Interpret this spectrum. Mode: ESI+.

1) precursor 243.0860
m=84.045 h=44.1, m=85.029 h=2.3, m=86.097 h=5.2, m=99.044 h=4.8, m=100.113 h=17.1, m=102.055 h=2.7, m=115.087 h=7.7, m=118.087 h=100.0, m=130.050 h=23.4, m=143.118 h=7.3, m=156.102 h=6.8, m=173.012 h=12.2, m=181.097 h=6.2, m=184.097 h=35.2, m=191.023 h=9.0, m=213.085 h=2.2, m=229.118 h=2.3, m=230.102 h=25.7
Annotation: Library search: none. No formula scored well. Small ions: 84.045 C4H6NO+. Possible markers: 84.045 (glutamate or glutamine fragment). Eluted at 0.5 min.

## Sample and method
Source: Homo sapiens
MS platform: Q Exactive
Preparation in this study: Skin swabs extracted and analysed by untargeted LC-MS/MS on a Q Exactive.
Material: skin swab
Project: MS Person Group 2
Tags: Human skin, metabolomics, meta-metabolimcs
